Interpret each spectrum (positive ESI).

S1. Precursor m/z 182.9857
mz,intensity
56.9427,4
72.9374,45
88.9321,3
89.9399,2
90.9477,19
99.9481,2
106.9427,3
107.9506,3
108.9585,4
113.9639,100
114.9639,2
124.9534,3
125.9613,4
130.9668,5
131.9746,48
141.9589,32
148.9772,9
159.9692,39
Reads as inorganic or metal-containing ion. Eluted at 507 s.

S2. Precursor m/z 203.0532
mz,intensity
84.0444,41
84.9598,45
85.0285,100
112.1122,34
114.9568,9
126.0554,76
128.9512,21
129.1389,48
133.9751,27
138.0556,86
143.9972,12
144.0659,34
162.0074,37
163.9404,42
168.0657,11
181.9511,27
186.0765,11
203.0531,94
Tentative composition C6H12NaO6+. This spectrum alone may not be enough to confirm it. Some main peaks are unassigned, so the spectrum may be mixed. Eluted at 508 s.

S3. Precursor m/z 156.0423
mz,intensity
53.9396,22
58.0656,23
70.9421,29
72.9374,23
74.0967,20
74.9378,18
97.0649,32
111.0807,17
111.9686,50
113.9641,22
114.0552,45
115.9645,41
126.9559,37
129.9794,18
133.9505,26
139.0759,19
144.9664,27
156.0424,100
Precursor loses H3PO4 to 58.0656. By mass alone: 58.0656 C3H8N+. Eluted at 509 s.

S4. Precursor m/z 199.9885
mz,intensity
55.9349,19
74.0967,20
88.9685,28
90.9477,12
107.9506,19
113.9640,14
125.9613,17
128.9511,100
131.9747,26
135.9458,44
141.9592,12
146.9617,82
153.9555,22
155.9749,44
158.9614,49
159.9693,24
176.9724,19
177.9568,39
Reads as inorganic or metal-containing ion. Eluted at 509 s.

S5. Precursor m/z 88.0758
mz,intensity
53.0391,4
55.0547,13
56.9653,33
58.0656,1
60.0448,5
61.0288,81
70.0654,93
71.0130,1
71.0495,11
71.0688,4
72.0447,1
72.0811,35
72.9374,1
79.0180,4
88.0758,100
C4H10NO+; most likely C4H9NO as [M+H]+. No structure assigned. Eluted at 510 s.

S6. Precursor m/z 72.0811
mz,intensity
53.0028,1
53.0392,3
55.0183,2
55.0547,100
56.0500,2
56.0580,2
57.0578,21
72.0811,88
Tentative composition C4H10N+. Eluted at 510 s.
Peak formulas, by exact mass: 72.0811 C4H10N+ precursor | 55.0547 C4H7+ (loss of NH3)

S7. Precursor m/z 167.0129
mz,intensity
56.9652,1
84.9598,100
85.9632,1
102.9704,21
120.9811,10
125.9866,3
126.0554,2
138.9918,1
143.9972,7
Reads as inorganic or metal-containing ion. Eluted at 510 s.

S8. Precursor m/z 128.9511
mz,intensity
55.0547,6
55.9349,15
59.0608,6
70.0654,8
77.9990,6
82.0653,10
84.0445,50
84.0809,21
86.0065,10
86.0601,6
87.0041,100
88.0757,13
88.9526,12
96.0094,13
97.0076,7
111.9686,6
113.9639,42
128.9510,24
Unknown. Eluted at 511 s.

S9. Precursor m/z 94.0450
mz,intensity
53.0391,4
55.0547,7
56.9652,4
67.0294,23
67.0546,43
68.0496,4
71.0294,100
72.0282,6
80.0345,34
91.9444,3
Not annotated. Eluted at 511 s.

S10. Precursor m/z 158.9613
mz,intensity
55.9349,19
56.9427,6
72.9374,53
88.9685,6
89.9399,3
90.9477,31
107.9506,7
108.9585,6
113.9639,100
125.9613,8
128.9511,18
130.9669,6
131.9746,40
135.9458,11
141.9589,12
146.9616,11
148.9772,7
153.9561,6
Reads as inorganic or metal-containing ion. Eluted at 511 s.

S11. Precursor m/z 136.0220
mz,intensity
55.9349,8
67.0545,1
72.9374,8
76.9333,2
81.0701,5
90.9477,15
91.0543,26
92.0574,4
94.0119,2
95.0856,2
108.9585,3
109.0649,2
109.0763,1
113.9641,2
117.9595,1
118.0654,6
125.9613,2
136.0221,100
Reads as inorganic or metal-containing ion. Eluted at 512 s.

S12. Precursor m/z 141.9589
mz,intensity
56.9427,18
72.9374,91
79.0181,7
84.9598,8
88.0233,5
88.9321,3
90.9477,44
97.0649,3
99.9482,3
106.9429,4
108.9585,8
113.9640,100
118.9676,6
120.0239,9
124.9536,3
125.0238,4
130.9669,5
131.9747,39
Reads as inorganic or metal-containing ion. Eluted at 514 s.

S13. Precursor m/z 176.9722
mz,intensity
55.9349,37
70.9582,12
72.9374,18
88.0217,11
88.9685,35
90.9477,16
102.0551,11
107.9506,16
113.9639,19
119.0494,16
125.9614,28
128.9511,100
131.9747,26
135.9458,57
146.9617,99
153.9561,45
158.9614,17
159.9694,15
Reads as inorganic or metal-containing ion. Eluted at 516 s.

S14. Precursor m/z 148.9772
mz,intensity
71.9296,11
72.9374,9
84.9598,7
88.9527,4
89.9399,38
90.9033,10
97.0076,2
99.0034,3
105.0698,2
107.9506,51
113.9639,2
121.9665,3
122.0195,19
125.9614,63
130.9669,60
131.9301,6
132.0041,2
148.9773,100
Reads as inorganic or metal-containing ion. Eluted at 516 s.

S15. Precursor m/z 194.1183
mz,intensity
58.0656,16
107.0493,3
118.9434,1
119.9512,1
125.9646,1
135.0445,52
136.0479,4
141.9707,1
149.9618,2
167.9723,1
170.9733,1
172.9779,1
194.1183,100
[M]+ of C11H16NO2; a weak lead is (4-carboxyphenyl)methyl-trimethylazanium, C[N+](C)(C)Cc1ccc(C(=O)O)cc1 or something close to it. Eluted at 516 s.
Candidates for C11H16NO2 [M]+, with the chance of each: (4-carboxyphenyl)methyl-trimethylazanium, C[N+](C)(C)Cc1ccc(C(=O)O)cc1, p=35% | (3-carboxyphenyl)methyl-trimethylazanium, C[N+](C)(C)Cc1cccc(C(=O)O)c1, p=6% | something else, p=59%
Peak formulas, by exact mass: 194.1183 C11H16NO2+ precursor | 135.0445 C8H7O2+ (loss of C3H9N) | 107.0493 C7H7O+ (loss of C4H9NO) | 58.0656 C3H8N+

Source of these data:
Species: Mus musculus
Acquired on: Q Exactive
Material: blood plasma
Time: 10 weeks
Data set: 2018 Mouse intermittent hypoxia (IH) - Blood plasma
Tags: intermittent hypoxia, Blood plasma
Accession: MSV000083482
